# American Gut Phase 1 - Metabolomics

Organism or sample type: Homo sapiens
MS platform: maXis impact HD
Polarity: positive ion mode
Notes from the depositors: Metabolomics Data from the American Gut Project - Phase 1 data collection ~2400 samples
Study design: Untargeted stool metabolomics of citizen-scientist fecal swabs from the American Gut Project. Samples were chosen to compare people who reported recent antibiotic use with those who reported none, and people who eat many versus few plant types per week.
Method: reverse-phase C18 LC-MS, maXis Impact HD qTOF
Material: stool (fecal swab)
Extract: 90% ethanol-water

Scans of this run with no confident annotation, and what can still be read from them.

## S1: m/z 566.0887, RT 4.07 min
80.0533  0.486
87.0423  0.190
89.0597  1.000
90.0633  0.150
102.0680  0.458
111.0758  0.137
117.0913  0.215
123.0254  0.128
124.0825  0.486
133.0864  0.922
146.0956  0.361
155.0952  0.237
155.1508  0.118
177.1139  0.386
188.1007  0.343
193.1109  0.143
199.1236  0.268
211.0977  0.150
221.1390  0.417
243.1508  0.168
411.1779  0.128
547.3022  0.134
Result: Fragments with one fitting formula: 146.0956 C10H12N+, 117.0913 C6H13O2+, 89.0597 C4H9O2+.

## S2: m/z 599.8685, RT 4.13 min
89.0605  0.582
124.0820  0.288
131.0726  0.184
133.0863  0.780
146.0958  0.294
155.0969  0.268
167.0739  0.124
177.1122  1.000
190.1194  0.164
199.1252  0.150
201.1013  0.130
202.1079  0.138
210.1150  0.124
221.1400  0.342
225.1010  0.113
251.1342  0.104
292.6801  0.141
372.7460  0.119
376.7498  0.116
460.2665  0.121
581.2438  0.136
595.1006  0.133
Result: Fragments with one fitting formula: 146.0958 C10H12N+, 89.0605 C4H9O2+.

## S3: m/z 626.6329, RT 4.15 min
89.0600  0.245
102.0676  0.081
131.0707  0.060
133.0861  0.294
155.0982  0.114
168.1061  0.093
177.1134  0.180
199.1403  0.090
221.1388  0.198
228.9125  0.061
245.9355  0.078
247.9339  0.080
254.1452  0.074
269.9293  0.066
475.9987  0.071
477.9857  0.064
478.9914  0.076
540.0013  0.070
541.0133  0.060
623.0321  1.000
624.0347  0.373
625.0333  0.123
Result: Fragments with one fitting formula: 131.0707 C6H11O3+, 89.0600 C4H9O2+.

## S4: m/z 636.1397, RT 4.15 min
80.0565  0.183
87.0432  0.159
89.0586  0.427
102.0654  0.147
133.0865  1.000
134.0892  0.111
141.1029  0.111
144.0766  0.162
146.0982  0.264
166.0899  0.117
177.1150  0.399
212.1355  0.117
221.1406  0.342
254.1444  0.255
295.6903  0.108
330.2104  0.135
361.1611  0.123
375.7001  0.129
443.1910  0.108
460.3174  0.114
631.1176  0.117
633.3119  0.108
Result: Fragments with one fitting formula: 141.1029 C7H13N2O+, 102.0654 C3H8N3O+, 89.0586 C4H9O2+, 87.0432 C4H7O2+.

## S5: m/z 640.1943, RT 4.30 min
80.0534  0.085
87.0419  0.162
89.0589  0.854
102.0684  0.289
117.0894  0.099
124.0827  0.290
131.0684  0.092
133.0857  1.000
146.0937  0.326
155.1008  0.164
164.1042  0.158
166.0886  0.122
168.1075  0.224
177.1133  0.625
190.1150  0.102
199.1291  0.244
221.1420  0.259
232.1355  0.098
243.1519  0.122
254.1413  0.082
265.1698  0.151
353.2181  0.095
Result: Fragments with one fitting formula: 89.0589 C4H9O2+.

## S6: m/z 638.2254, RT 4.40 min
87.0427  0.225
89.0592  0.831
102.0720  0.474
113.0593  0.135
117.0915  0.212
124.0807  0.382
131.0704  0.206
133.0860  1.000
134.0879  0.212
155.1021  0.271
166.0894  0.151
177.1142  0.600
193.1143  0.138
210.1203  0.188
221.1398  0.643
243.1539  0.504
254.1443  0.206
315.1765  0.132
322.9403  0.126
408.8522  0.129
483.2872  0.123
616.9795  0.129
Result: Fragments with one fitting formula: 131.0704 C6H11O3+, 117.0915 C6H13O2+, 89.0592 C4H9O2+.

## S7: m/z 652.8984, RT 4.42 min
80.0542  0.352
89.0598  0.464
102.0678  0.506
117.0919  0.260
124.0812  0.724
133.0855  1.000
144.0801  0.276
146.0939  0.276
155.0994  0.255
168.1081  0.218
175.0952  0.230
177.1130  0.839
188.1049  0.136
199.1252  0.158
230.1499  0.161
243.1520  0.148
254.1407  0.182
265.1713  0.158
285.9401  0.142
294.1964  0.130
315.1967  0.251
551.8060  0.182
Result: Fragments with one fitting formula: 144.0801 C10H10N+, 89.0598 C4H9O2+.

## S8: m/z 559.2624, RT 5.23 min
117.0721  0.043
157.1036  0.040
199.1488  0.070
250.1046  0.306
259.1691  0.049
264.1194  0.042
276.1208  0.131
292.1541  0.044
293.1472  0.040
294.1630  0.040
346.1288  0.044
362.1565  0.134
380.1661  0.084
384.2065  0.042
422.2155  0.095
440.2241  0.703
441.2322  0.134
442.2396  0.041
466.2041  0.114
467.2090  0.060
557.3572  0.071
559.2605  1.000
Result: Likely formula C33H35FN2O5 ([M+H]+, ion C33H36FN2O5+).
Fragment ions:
264.1194: C18H15FN+
276.1208: C15H18NO4+
293.1472: C15H21N2O4+
294.1630: C20H21FN+
362.1565: C23H21FNO2+
422.2155: C29H27FN2+•
559.2605: C33H36FN2O5+ (precursor)

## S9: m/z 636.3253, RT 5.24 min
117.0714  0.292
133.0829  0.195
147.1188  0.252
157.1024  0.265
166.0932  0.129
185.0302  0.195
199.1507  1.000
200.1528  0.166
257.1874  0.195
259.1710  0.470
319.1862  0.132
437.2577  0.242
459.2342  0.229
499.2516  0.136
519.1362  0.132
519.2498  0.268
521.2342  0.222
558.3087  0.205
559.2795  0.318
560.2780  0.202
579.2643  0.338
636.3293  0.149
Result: Tentative composition C29H50NO14+. This ion alone may not settle the call.

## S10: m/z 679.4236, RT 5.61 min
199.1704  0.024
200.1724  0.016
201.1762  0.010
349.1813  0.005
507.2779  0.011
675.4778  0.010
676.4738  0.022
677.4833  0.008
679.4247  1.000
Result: Composition C32H64NaO13+; not identified further. This ion alone may not settle the call.
